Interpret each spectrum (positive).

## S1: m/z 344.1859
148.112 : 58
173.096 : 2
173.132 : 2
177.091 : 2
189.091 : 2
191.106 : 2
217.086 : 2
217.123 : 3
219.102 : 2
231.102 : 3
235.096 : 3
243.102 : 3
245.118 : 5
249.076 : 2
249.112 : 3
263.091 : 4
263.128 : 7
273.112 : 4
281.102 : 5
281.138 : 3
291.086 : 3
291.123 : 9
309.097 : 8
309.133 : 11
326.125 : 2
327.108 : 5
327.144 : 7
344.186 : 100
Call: Ion formula probably C20H26NO4+. RT = 4.2 min.
Assigned peaks: 148.112 C10H14N+ | 217.123 C14H17O2+ | 231.102 C14H15O3+ | 235.096 C13H15O4+ | 243.102 C15H15O3+ | 245.118 C15H17O3+ (C5H9NO lost) | 249.112 C14H17O4+ (C6H9N lost) | 263.128 C15H19O4+ (C5H7N lost) | 273.112 C16H17O4+ (C4H9N lost) | 344.186 C20H26NO4+ precursor

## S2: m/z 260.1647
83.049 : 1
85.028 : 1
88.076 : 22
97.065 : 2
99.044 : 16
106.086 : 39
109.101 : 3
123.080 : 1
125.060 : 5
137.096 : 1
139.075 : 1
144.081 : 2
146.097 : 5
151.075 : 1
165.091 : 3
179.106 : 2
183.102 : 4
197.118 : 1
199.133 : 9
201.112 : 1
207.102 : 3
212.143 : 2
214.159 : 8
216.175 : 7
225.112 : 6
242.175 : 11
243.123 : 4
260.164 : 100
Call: Ion formula probably C16H22NO2+. RT = 4.3 min.
Assigned peaks: 88.076 C4H10NO+ | 97.065 C6H9O+ | 99.044 C5H7O2+ | 106.086 C4H12NO2+ | 109.101 C8H13+ | 125.060 C7H9O2+ | 144.081 C10H10N+ | 146.097 C10H12N+ | 165.091 C10H13O2+ (C6H9N lost) | 179.106 C11H15O2+ (C5H7N lost) | 212.143 C15H18N+ (CH4O2 lost) | 214.159 C15H20N+ (CH2O2 lost) | 216.175 C15H22N+ (CO2 lost) | 260.164 C16H22NO2+ precursor

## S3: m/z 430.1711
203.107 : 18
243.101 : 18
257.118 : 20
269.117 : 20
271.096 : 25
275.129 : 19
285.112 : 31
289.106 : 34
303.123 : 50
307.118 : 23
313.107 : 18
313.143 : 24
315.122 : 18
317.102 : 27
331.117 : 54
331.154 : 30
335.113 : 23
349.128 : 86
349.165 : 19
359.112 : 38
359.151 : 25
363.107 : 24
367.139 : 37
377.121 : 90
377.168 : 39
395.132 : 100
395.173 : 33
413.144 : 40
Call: Ion formula C19H28NO10+; adduct and structure open. RT = 4.3 min.
Assigned peaks: 203.107 C13H15O2+ | 257.118 C16H17O3+ | 269.117 C17H17O3+ | 271.096 C16H15O4+ | 275.129 C16H19O4+ | 285.112 C17H17O4+ | 289.106 C16H17O5+ | 303.123 C17H19O5+ | 307.118 C16H19O6+ | 313.107 C18H17O5+ | 317.102 C17H17O6+ | 331.117 C18H19O6+ (CH9NO4 lost) | 335.113 C17H19O7+ (C2H9NO3 lost) | 349.128 C18H21O7+ (CH7NO3 lost) | 359.112 C19H19O7+ (H9NO3 lost) | 363.107 C18H19O8+ (CH9NO2 lost) | 367.139 C18H23O8+ (CH5NO2 lost) | 377.168 C16H27NO9+• | 413.144 C19H25O10+ (NH3 lost)

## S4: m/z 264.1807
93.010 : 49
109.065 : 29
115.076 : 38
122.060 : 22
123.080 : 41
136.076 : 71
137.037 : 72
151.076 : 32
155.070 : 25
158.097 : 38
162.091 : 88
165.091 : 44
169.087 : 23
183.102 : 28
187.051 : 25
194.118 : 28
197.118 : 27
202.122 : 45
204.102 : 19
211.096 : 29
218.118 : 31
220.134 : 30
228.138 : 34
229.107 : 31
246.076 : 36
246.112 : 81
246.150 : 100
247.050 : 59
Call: Ion formula C12H26NO5+; adduct and structure open. A better scan would help confirm this. RT = 4.3 min

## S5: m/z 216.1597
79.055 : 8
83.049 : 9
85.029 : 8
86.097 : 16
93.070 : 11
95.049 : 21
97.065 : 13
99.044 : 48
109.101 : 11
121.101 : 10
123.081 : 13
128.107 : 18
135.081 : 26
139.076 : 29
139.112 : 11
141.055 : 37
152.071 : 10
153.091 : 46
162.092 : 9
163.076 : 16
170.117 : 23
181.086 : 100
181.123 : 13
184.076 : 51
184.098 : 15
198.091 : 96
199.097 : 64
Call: Precursor loses H2O + NH3 to 181.123, C2H6O to 170.117. Small ions: 170.117 C9H16NO2+, 139.112 C9H15O+, 128.107 C7H14NO+, 109.101 C8H13+, 99.044 C5H7O2+, 97.065 C6H9O+, 86.097 C5H12N+, 85.029 C4H5O2+, 83.049 C5H7O+. Formula: undetermined. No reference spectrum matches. RT = 4.4 min

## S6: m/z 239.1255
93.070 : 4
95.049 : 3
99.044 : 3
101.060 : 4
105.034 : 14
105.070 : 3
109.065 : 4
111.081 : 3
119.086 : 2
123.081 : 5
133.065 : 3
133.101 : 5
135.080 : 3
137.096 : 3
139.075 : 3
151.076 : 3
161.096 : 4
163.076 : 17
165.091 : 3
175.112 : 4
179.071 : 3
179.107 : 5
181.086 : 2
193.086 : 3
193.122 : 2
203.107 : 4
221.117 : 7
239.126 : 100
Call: Ion C11H20NaO4+, likely [M+Na]+ of C11H20O4; structure open. This ion alone may not settle the call. RT = 4.4 min.
Assigned peaks: 93.070 C7H9+ | 95.049 C6H7O+ | 99.044 C5H7O2+ | 101.060 C5H9O2+ | 105.034 C7H5O+ | 105.070 C8H9+ | 109.065 C7H9O+ | 111.081 C7H11O+ | 119.086 C9H11+ | 123.081 C8H11O+ | 133.065 C9H9O+ | 133.101 C10H13+ | 135.080 C9H11O+ | 137.096 C9H13O+ | 139.075 C8H11O2+ | 151.076 C9H11O2+ (C2H9NaO2 lost) | 161.096 C11H13O+ (H7NaO3 lost) | 165.091 C10H13O2+ (CH7NaO2 lost) | 179.107 C11H15O2+ (H5NaO2 lost) | 239.126 C11H20NaO4+ precursor

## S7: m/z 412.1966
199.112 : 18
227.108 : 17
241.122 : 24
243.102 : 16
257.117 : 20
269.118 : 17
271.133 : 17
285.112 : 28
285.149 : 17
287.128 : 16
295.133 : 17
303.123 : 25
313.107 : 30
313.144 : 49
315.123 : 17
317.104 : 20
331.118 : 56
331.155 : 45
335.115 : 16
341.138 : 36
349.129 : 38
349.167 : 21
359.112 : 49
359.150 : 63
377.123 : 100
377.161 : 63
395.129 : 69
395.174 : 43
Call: Ion C20H30NO8+, likely [M+NH4]+ of C20H26O8; structure open. RT = 4.4 min.
Assigned peaks: 199.112 C14H15O+ | 269.118 C17H17O3+ | 271.133 C17H19O3+ | 285.112 C17H17O4+ | 285.149 C18H21O3+ | 287.128 C17H19O4+ | 295.133 C19H19O3+ | 303.123 C17H19O5+ | 313.107 C18H17O5+ (C2H13NO3 lost) | 313.144 C19H21O4+ (CH9NO4 lost) | 315.123 C18H19O5+ (C2H11NO3 lost) | 331.118 C18H19O6+ (C2H11NO2 lost) | 331.155 C19H23O5+ (CH7NO3 lost) | 341.138 C20H21O5+ (H9NO3 lost) | 349.129 C18H21O7+ (C2H9NO lost) | 359.150 C20H23O6+ (2 H2O + NH3 lost) | 377.161 C20H25O7+ (H2O + NH3 lost)

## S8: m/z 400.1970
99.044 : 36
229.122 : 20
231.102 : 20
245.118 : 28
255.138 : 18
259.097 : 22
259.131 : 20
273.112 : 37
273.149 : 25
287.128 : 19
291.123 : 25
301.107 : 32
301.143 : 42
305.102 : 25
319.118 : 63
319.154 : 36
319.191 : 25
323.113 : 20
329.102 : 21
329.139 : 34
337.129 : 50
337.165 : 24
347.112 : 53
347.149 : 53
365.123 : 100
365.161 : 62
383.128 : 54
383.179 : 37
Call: Ion C19H30NO8+, likely [M+NH4]+ of C19H26O8; structure open. RT = 4.6 min.
Assigned peaks: 99.044 C5H7O2+ | 255.138 C17H19O2+ | 273.112 C16H17O4+ | 273.149 C17H21O3+ | 287.128 C17H19O4+ | 291.123 C16H19O5+ | 301.107 C17H17O5+ (C2H13NO3 lost) | 301.143 C18H21O4+ (CH9NO4 lost) | 305.102 C16H17O6+ (C3H13NO2 lost) | 319.118 C17H19O6+ (C2H11NO2 lost) | 319.154 C18H23O5+ (CH7NO3 lost) | 323.113 C16H19O7+ (C3H11NO lost) | 329.139 C19H21O5+ (H9NO3 lost) | 337.129 C17H21O7+ (C2H9NO lost) | 337.165 C18H25O6+ (CH5NO2 lost) | 347.149 C19H23O6+ (2 H2O + NH3 lost) | 365.161 C19H25O7+ (H2O + NH3 lost)

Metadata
Source given for the study: environmental samples
MS platform: Q Exactive
Setting: coral reef
Material: reef water dissolved organic matter
Study: Moorea2021 Diel PearlJam Recharge
Accession: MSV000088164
